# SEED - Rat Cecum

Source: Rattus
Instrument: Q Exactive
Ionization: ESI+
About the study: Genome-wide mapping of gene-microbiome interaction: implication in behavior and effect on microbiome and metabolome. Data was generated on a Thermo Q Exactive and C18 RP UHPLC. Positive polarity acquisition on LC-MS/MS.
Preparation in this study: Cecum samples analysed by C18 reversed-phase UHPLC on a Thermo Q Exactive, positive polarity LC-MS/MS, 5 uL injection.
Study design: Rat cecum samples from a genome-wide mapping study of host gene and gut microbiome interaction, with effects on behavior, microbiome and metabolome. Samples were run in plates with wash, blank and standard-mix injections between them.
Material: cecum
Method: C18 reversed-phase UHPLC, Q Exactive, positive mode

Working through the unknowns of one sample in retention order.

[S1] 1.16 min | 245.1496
over 30%	86.0602 [C4H8NO+]
10 to 30%	58.0658 [C3H8N+] 128.1073 [C7H14NO+]
up to 10%	63.0357 70.0656 [C4H8N+]
What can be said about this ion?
C11H21N2O4+; most likely C11H20N2O4 as [M+H]+. No structure assigned. Class: Carboxylic acids and derivatives. Confidence 0.83.
Possible structures for C11H20N2O4 [M+H]+ (probability): Hydroxyprolyl-Isoleucine, CCC(C)C(NC(=O)C1CC(O)CN1)C(=O)O (0.08); hydroxyprolyl-l-leucine, CC(C)CC(NC(=O)C1CC(O)CN1)C(=O)O (0.07); not listed (0.85)

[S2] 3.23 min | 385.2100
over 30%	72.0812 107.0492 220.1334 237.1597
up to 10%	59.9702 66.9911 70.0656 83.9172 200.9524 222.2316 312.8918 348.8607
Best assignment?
Candidate ion formulas, none certain: C20H30N2NaO4+ (66% of fragment height). Low-mass fragments fit 107.0492 C7H7O+, 72.0812 C4H10N+, 70.0656 C4H8N+.

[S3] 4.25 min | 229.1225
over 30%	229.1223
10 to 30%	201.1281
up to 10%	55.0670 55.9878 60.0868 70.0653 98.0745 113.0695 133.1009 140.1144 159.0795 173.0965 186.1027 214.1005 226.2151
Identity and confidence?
Precursor loses CO to 201.1281. Low-mass fragments fit 133.1009 C10H13+, 70.0653 C4H8N+. Commonly read as 70.0653 (proline immonium), though other structures fit.
